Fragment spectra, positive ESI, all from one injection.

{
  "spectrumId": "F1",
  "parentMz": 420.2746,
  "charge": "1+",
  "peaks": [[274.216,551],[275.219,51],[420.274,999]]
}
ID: Tentative composition C24H38NO5+. This scan alone may not settle the call. Eluted at 4.3 min.
Peak assignments: 274.216 = C18H28NO+ | 420.274 = C24H38NO5+ precursor

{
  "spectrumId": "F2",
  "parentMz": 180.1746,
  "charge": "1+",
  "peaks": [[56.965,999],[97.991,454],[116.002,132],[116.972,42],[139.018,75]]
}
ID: The ion is C12H22N+. Possibly formed in the source. Much of the strong signal is not assigned to this ion. Eluted at 4.3 min.

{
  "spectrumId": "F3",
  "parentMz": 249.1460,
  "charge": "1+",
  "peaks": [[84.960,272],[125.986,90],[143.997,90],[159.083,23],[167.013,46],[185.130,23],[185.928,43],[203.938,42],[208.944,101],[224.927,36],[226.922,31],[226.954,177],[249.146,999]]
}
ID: The ion is C13H22NaO3+. This ion alone may not settle the call. Eluted at 4.3 min.

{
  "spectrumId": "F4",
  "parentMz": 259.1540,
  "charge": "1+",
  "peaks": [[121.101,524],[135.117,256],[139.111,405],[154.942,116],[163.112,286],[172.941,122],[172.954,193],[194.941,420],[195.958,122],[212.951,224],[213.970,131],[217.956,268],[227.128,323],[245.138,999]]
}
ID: C13H23O5+; most likely C13H22O5 as [M+H]+. No structure assigned. Eluted at 4.2 min.
Peak assignments: 121.101 = C9H13+ | 135.117 = C10H15+ | 139.111 = C9H15O+ | 163.112 = C11H15O+ (loss of C2H8O4) | 227.128 = C12H19O4+ (loss of CH4O) | 245.138 = C12H21O5+ (loss of CH2)

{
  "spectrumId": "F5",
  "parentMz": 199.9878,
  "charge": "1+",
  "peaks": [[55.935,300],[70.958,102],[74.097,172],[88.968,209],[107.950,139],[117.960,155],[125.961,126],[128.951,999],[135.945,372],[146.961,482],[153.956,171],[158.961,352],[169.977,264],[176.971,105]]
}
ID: Reads as inorganic or metal-containing ion. Eluted at 4.2 min.

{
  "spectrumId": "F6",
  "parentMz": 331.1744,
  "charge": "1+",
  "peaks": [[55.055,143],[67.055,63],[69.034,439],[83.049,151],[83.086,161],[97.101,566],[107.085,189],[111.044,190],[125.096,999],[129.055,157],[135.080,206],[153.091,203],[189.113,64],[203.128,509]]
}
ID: C16H27O7+; most likely C16H26O7 as [M+H]+. No structure assigned. Eluted at 4.3 min.
Peak assignments: 55.055 = C4H7+ | 67.055 = C5H7+ | 69.034 = C4H5O+ | 83.049 = C5H7O+ | 83.086 = C6H11+ | 97.101 = C7H13+ | 107.085 = C8H11+ | 111.044 = C6H7O2+ | 125.096 = C8H13O+ | 129.055 = C6H9O3+ | 135.080 = C9H11O+ | 153.091 = C9H13O2+ | 189.113 = C9H17O4+ | 203.128 = C10H19O4+
Ranked candidates for C16H26O7 [M+H]+: 19% COC(=O)CCCCCCCC(=O)OC1COC2C(O)COC12 (in silico) | 81% none of these

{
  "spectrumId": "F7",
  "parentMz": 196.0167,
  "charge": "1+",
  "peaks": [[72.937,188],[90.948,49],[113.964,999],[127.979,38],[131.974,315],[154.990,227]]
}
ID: Reads as inorganic or metal-containing ion. Eluted at 4.3 min.

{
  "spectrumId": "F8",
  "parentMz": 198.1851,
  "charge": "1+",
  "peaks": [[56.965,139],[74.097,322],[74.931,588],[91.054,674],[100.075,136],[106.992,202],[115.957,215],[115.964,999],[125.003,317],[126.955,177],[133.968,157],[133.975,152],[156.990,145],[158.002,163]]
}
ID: Tentative composition C12H24NO+. Much of the strong signal is not assigned to this ion. Eluted at 4.3 min.

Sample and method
MS platform: Q Exactive
Method: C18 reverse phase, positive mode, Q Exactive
Run type: blank
Project: ONR Primary - plasma
Tags: sleep, GNPS, plasma, metabolomics
Accession: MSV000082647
